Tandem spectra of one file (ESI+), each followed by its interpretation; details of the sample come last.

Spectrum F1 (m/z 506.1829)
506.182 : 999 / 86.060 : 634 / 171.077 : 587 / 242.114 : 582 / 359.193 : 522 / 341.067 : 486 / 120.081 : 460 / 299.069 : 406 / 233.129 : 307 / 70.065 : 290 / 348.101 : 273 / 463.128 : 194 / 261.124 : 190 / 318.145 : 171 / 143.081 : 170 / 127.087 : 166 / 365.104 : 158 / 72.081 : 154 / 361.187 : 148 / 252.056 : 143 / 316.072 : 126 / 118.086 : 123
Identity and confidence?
Fragments with one fitting formula: 171.077 C7H11N2O3+, 143.081 C6H11N2O2+, 127.087 C6H11N2O+, 120.081 C8H10N+, 118.086 C5H12NO2+, 86.060 C4H8NO+, 72.081 C4H10N+, 70.065 C4H8N+. RT 3.2 min.

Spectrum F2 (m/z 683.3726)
513.266 : 999 [C22H37N6O8+ (C8H14N2O2 lost)] / 339.203 : 360 / 169.134 : 359 [C9H17N2O+] / 367.198 : 265 / 343.198 : 249 / 171.077 : 234 [C7H11N2O3+] / 197.129 : 135 [C10H17N2O2+] / 424.220 : 97 [C19H30N5O6+] / 268.130 : 93 / 86.060 : 83 [C4H8NO+] / 254.150 : 55 [C12H20N3O3+] / 155.082 : 54 [C7H11N2O2+] / 327.167 : 51 / 127.087 : 46 [C6H11N2O+] / 143.082 : 46 [C6H11N2O2+] / 396.225 : 44 [C18H30N5O5+] / 400.219 : 43 / 683.369 : 39 [C30H51N8O10+ (precursor)] / 226.155 : 37 / 143.118 : 33 / 246.145 : 26 / 173.092 : 24
What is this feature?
Tentative composition C30H51N8O10+. Estimated probability 0.63. RT 3.2 min.

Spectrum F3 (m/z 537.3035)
155.081 : 999 [C7H11N2O2+] / 183.149 : 883 [C10H19N2O+] / 337.224 : 704 [C17H29N4O3+] / 173.092 : 412 [C7H13N2O3+] / 365.219 : 393 [C18H29N4O4+ (C7H12N2O3 lost)] / 127.086 : 345 [C6H11N2O+] / 537.303 : 305 [C25H41N6O7+ (precursor)] / 383.230 : 265 / 422.241 : 262 [C20H32N5O5+ (C5H9NO2 lost)] / 252.135 : 237 [C12H18N3O3+] / 394.246 : 200 / 268.166 : 191 [C13H22N3O3+] / 211.144 : 186 [C11H19N2O2+] / 240.171 : 147 [C12H22N3O2+] / 116.070 : 144 [C5H10NO2+] / 86.096 : 111 [C5H12N+] / 86.060 : 103 [C4H8NO+] / 440.252 : 89 [C20H34N5O6+ (C5H7NO lost)] / 325.188 : 80 [C15H25N4O4+] / 250.155 : 56 [C13H20N3O2+] / 337.186 : 56 [C16H25N4O4+] / 171.076 : 55 [C7H11N2O3+]
Annotation?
[M+H]+ of C25H40N6O7; a weak lead is CCC(C)C(NC(=O)C1CCCN1C(=O)CNC(=O)C1CCCN1)C(=O)NCC(=O)N1CCCC1C(=O)O or something close to it. Likely class: Polypeptides. Estimated probability 0.52. RT 3.2 min.
Candidates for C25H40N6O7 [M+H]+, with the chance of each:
- 0.29 CCC(C)C(NC(=O)C1CCCN1C(=O)CNC(=O)C1CCCN1)C(=O)NCC(=O)N1CCCC1C(=O)O
- 0.07 CC(C)CC(NC(=O)C1CCCN1C(=O)CNC(=O)C1CCCN1)C(=O)NCC(=O)N1CCCC1C(=O)O (in silico)
- 0.64 none of these

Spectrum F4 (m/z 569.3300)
270.145 : 999 [C12H20N3O4+] / 173.092 : 279 [C7H13N2O3+] / 116.071 : 204 [C5H10NO2+] / 155.082 : 162 [C7H11N2O2+] / 569.328 : 70 [C26H45N6O8+ (precursor)] / 127.087 : 43 [C6H11N2O+] / 86.096 : 32 / 282.182 : 26 / 369.214 : 21
What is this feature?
Tentative composition C26H45N6O8+. Likely class: Polypeptides. Estimated probability 0.86. RT 3.2 min.

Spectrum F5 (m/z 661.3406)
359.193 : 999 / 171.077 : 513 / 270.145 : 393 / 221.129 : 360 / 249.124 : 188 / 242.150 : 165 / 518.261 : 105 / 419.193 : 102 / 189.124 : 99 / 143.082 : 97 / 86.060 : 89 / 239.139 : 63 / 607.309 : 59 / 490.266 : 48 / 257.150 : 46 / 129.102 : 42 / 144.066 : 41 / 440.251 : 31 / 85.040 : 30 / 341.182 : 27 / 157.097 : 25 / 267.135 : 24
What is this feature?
Ranked ion formulas (unconfirmed): C28H49N6O12+ (100% of fragment height). Fragments with one fitting formula: 171.077 C7H11N2O3+, 143.082 C6H11N2O2+, 86.060 C4H8NO+. RT 3.2 min.

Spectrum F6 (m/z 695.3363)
414.198 : 999 / 244.129 : 579 [C10H18N3O4+] / 339.166 : 262 / 171.077 : 176 [C7H11N2O3+] / 86.060 : 155 [C4H8NO+] / 311.172 : 125 / 169.097 : 121 [C8H13N2O2+] / 301.151 : 94 / 141.102 : 90 [C7H13N2O+] / 268.130 : 86 [C12H18N3O4+] / 86.096 : 79 [C5H12N+] / 452.214 : 79 / 143.082 : 56 [C6H11N2O2+] / 395.193 : 54 / 127.087 : 48 [C6H11N2O+] / 424.219 : 43 / 155.082 : 43 [C7H11N2O2+] / 226.119 : 42 [C10H16N3O3+] / 349.188 : 23 / 254.150 : 23 / 282.145 : 20
Identity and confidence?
Likely formula C30H46N8O11 ([M+H]+, ion C30H47N8O11+). Likely class: Polypeptides. Estimated probability 0.87. RT 3.2 min.

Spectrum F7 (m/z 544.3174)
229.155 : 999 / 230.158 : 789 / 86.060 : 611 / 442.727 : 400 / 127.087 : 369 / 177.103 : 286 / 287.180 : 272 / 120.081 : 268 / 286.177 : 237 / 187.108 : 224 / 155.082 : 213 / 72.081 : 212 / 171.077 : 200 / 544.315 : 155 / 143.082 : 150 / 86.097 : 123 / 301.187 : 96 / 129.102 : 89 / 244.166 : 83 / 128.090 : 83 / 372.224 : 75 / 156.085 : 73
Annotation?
Fragments with one fitting formula: 171.077 C7H11N2O3+, 155.082 C7H11N2O2+, 143.082 C6H11N2O2+, 129.102 C6H13N2O+, 127.087 C6H11N2O+, 120.081 C8H10N+, 86.097 C5H12N+, 86.060 C4H8NO+, 72.081 C4H10N+. RT 3.2 min.

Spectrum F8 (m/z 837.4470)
837.444 : 999 [C37H61N10O12+ (precursor)] / 584.305 : 324 / 527.283 : 265 / 509.272 : 256 / 127.087 : 250 [C6H11N2O+] / 272.161 : 227 / 169.134 : 205 [C9H17N2O+] / 566.294 : 194 / 155.081 : 184 [C7H11N2O2+] / 491.262 : 176 / 329.182 : 152 / 254.150 : 139 [C12H20N3O3+] / 238.119 : 113 [C11H16N3O3+] / 256.130 : 101 [C11H18N3O4+] / 762.413 : 100 [C35H56N9O10+ (C2H5NO2 lost)] / 311.172 : 93 / 481.277 : 87 / 197.129 : 83 [C10H17N2O2+] / 548.283 : 75 / 295.141 : 59 / 313.151 : 58 / 236.140 : 56 [C12H18N3O2+]
Annotation?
Tentative composition C37H61N10O12+. This ion alone may not settle the call. Estimated probability 0.69. RT 3.2 min.

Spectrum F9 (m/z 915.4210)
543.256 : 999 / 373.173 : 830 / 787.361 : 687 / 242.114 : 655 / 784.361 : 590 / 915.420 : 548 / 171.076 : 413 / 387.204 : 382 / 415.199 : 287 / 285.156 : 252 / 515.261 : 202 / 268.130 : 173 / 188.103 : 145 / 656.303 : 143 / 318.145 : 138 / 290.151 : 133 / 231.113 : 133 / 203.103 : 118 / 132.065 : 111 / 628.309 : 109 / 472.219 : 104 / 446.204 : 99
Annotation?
Fragments with one fitting formula: 171.076 C7H11N2O3+, 132.065 C5H10NO3+. RT 3.2 min.

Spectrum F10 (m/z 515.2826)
229.155 : 999 [C11H21N2O3+] / 70.065 : 429 [C4H8N+] / 286.177 : 217 [C13H24N3O4+] / 127.087 : 200 [C6H11N2O+] / 155.081 : 117 [C7H11N2O2+] / 269.125 : 88 [C11H17N4O4+] / 387.224 : 79 [C17H31N4O6+ (C5H8N2O2 lost)] / 202.108 : 52 [C9H16NO4+] / 74.060 : 44 [C3H8NO+] / 183.149 : 43 [C10H19N2O+] / 261.160 : 43 [C15H21N2O2+] / 212.103 : 42 [C9H14N3O3+] / 101.071 : 42 [C4H9N2O+] / 241.130 : 36 / 86.096 : 35 / 515.286 : 33 [C22H39N6O8+ (precursor)] / 461.240 : 31 / 369.213 : 30 / 479.252 : 30 / 364.187 : 29 / 141.066 : 28 / 173.092 : 26
Annotation?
Tentative composition C22H39N6O8+. Estimated probability 0.74. RT 3.2 min.

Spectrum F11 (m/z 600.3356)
244.129 : 999 [C10H18N3O4+] / 359.193 : 935 [C15H27N4O6+] / 171.077 : 814 [C7H11N2O3+] / 270.145 : 508 / 240.135 : 483 [C11H18N3O3+] / 143.118 : 343 [C7H15N2O+] / 86.096 : 324 [C5H12N+] / 339.203 : 247 / 86.060 : 183 [C4H8NO+] / 143.082 : 163 [C6H11N2O2+] / 242.150 : 160 [C11H20N3O3+] / 258.145 : 157 [C11H20N3O4+] / 171.113 : 133 [C8H15N2O2+] / 511.287 : 126 [C23H39N6O7+ (C3H7NO2 lost)] / 155.082 : 122 [C7H11N2O2+] / 430.230 : 114 [C18H32N5O7+ (C8H14N2O2 lost)] / 189.123 : 110 [C8H17N2O3+] / 188.103 : 109 [C7H14N3O3+] / 483.292 : 102 [C22H39N6O6+ (C4H7NO3 lost)] / 341.182 : 98 / 159.113 : 97 [C7H15N2O2+] / 311.208 : 94 [C15H27N4O3+]
What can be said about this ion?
Likely formula C26H45N7O9 ([M+H]+, ion C26H46N7O9+). Estimated probability 0.89. RT 3.2 min.

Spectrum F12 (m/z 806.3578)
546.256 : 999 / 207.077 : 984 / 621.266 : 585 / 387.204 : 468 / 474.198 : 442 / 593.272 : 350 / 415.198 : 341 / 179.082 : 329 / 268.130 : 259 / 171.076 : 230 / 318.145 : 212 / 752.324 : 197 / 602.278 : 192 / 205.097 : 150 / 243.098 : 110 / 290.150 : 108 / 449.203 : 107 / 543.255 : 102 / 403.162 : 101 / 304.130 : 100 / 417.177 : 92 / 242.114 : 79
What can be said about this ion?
Mass differences fit 3 H2O to 752.324. Fragments with one fitting formula: 171.076 C7H11N2O3+. RT 3.3 min.

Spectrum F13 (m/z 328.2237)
70.065 : 999 [C4H8N+] / 229.155 : 254 [C11H21N2O3+ (C5H9NO lost)] / 183.150 : 161 [C10H19N2O+ (C6H11NO3 lost)] / 72.081 : 112 [C4H10N+] / 86.097 : 83 [C5H12N+] / 169.134 : 38 / 211.145 : 21
Identity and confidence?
[M+H]+ of C16H29N3O4; a weak lead is Diprotin B, CC(C)CC(NC(=O)C1CCCN1C(=O)C(N)C(C)C)C(=O)O or something close to it. Likely class: Carboxylic acids and derivatives. Estimated probability 0.52. RT 3.3 min.
Candidates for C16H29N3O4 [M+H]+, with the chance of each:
- 0.30 Diprotin B, CC(C)CC(NC(=O)C1CCCN1C(=O)C(N)C(C)C)C(=O)O
- 0.11 CCC(C)C(NC(=O)C1CCCN1C(=O)C(N)C(C)C)C(=O)O
- 0.59 none of these

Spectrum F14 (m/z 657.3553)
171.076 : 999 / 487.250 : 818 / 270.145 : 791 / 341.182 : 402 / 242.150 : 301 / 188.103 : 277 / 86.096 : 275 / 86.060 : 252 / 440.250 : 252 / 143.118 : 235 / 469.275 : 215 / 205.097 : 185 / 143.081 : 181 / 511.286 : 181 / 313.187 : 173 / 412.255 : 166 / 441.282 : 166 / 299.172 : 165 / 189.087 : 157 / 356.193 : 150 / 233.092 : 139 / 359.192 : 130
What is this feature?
Fragments with one fitting formula: 171.076 C7H11N2O3+, 143.118 C7H15N2O+, 143.081 C6H11N2O2+, 86.096 C5H12N+, 86.060 C4H8NO+. RT 3.3 min.

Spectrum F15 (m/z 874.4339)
417.181 : 999 / 385.209 : 579 / 263.106 : 313 / 215.139 : 292 [C10H19N2O3+] / 320.128 : 136 / 874.434 : 119 [C38H61N9NaO13+ (precursor)] / 555.314 : 93 / 272.161 : 69 [C12H22N3O4+] / 199.108 : 63 [C9H15N2O3+] / 353.182 : 56 / 155.081 : 55 [C7H11N2O2+] / 127.086 : 47 [C6H11N2O+] / 369.213 : 46 / 341.182 : 44 / 171.076 : 41 [C7H11N2O3+] / 166.053 : 38 / 260.124 : 29 / 339.203 : 26 / 359.193 : 22
Which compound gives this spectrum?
Tentative composition C38H61N9NaO13+. This ion alone may not settle the call. Estimated probability 0.68. RT 3.3 min.

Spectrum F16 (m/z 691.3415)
242.114 : 999 / 487.251 : 765 [C20H35N6O8+] / 171.077 : 473 [C7H11N2O3+] / 313.188 : 467 / 341.182 : 414 / 545.272 : 310 [C26H37N6O7+ (C5H10N2O3 lost)] / 446.204 : 238 / 188.103 : 181 [C7H14N3O3+] / 418.210 : 176 [C20H28N5O5+] / 86.060 : 172 [C4H8NO+] / 517.277 : 149 / 398.204 : 122 [C17H28N5O6+] / 299.136 : 121 / 370.209 : 103 [C16H28N5O5+] / 143.082 : 96 [C6H11N2O2+] / 259.141 : 95 / 177.102 : 87 [C10H13N2O+] / 143.118 : 80 [C7H15N2O+] / 120.081 : 77 [C8H10N+] / 214.119 : 61 [C9H16N3O3+] / 691.340 : 60 [C31H47N8O10+ (precursor)] / 271.141 : 50
What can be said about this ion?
Tentative composition C31H47N8O10+. This ion alone may not settle the call. Estimated probability 0.80. RT 3.3 min.

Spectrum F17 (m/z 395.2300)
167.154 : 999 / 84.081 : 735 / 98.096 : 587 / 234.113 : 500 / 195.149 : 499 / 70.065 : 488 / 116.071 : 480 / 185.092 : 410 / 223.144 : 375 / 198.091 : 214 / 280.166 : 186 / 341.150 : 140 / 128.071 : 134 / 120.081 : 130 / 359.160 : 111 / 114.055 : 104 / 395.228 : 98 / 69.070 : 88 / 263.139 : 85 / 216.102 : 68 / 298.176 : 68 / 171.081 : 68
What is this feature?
Ranked ion formulas (unconfirmed): C19H31N4O5+ (93% of fragment height). Fragments with one fitting formula: 167.154 C10H19N2+, 128.071 C6H10NO2+, 120.081 C8H10N+, 116.071 C5H10NO2+, 114.055 C5H8NO2+, 98.096 C6H12N+, 84.081 C5H10N+, 70.065 C4H8N+, 69.070 C5H9+. RT 3.3 min.

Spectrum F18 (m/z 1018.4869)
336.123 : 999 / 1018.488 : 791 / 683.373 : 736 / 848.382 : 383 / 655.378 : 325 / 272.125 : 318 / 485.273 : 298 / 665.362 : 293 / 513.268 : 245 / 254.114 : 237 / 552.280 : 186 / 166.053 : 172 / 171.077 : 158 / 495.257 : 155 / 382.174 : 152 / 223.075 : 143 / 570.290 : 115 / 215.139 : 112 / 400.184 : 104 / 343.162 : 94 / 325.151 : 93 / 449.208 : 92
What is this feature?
Fragments with one fitting formula: 171.077 C7H11N2O3+. RT 3.3 min.

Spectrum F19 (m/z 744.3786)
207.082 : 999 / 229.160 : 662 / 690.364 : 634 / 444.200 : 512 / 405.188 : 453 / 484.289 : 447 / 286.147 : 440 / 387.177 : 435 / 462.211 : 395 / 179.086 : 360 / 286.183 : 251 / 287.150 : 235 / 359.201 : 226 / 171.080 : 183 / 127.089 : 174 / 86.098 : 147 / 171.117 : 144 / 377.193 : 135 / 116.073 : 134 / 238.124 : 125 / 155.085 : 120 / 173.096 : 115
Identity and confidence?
Fragments with one fitting formula: 171.117 C13H15+, 155.085 C12H11+. RT 3.3 min.

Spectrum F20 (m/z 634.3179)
634.316 : 999 [C27H45N7NaO9+ (precursor)] / 521.232 : 717 [C21H34N6NaO8+ (C6H11NO lost)] / 477.206 : 174 [C19H30N6NaO7+ (C8H15NO2 lost)] / 424.181 : 89 [C16H27N5NaO7+] / 321.154 : 75 / 378.175 : 74 / 590.291 : 52 / 380.155 : 40 / 171.076 : 32 [C7H11N2O3+] / 349.148 : 32 / 242.114 : 31 [C10H16N3O4+] / 406.170 : 31 / 334.148 : 30 / 226.118 : 27 / 120.080 : 26 / 86.060 : 25 / 127.086 : 25 / 305.122 : 23 / 503.222 : 21 / 308.159 : 20 / 520.246 : 18 / 86.096 : 18
Identity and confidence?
Tentative composition C27H45N7NaO9+. Estimated probability 0.56. RT 3.3 min.

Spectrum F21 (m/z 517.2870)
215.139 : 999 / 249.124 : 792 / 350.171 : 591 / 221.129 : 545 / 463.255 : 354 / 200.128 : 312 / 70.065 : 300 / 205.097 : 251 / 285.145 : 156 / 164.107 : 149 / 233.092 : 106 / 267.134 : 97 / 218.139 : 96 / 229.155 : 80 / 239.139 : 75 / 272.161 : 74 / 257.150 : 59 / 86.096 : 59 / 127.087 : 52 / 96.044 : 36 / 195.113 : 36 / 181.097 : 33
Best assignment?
Mass differences fit 3 H2O to 463.255. Fragments with one fitting formula: 164.107 C10H14NO+, 127.087 C6H11N2O+, 86.096 C5H12N+, 70.065 C4H8N+. RT 3.3 min.

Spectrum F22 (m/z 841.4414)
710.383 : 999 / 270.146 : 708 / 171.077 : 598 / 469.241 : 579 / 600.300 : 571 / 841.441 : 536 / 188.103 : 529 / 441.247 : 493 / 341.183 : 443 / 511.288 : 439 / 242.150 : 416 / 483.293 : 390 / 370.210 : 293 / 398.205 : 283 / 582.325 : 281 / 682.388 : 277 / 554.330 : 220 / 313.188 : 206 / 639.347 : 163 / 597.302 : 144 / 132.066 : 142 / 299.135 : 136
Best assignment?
Fragments with one fitting formula: 171.077 C7H11N2O3+, 132.066 C5H10NO3+. RT 3.3 min.

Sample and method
Species: Burkholderia
Instrument: Orbitrap ID-X
Study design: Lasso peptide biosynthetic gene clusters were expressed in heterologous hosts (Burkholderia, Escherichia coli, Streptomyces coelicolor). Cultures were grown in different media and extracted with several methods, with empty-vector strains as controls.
Sample metadata: medium: 2S4G; extract: butanol; method: Orbitrap ID-X LC-MS/MS
Title: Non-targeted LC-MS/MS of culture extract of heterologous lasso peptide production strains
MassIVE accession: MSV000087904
